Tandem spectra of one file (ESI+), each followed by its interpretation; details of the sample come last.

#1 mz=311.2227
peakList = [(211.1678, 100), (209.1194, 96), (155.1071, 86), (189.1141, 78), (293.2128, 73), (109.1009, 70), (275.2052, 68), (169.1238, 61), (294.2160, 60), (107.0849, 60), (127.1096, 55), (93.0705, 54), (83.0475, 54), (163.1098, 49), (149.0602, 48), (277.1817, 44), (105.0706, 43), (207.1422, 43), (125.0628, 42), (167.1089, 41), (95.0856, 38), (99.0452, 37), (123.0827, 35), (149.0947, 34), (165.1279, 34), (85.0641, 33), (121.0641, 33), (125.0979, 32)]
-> Ion C18H31O4+, likely [M+H]+ of C18H30O4; structure open. tR 3.4 min.

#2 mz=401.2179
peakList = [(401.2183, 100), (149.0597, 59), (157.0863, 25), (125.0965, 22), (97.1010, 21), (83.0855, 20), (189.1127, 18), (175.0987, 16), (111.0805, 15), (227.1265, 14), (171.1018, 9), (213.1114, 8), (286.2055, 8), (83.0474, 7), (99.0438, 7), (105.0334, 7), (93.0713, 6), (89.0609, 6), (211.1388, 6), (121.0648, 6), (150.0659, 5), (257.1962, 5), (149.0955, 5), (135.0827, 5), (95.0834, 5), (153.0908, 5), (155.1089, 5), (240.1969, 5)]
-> Ion formula probably C20H33O8+. A better scan would help confirm this. tR 3.4 min.
Structure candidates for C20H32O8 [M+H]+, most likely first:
c1ccc2c(c1)OCCOCCOCCOCCOCCOCCOCCO2 0.05
COCCOCCOCCOCCOCCOCCOC(=O)c1ccccc1 0.05
other 0.90
Peak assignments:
83.0855: C6H11+
89.0609: C4H9O2+
97.1010: C7H13+
99.0438: C5H7O2+
105.0334: C7H5O+
111.0805: C7H11O+
121.0648: C8H9O+
125.0965: C8H13O+
149.0597: C9H9O2+
149.0955: C10H13O+
153.0908: C9H13O2+
157.0863: C8H13O3+
171.1018: C9H15O3+
189.1127: C9H17O4+
401.2183: C20H33O8+ precursor

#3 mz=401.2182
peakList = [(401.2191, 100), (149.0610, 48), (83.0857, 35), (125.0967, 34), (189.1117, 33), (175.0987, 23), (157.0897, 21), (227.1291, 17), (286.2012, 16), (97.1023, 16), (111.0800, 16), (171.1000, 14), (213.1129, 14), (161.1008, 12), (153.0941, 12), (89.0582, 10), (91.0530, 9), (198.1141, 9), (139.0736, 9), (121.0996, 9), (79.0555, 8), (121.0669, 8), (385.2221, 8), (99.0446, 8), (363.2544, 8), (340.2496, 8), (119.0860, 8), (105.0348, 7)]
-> Low-mass fragments fit 125.0967 C8H13O+, 119.0860 C9H11+, 99.0446 C5H7O2+, 83.0857 C6H11+. Formula: undetermined. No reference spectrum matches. tR 3.4 min.

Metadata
Organism: Homo sapiens
Mass spectrometer: maXis
Study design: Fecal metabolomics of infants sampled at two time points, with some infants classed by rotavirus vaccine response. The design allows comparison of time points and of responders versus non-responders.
Run details: material: stool; extract: ethanol extraction; clinical group: rotavirus vaccine non-responder; recent antibiotic use: Never
Title: CMI - UVA Fecal Metabolomics 10.11.2018
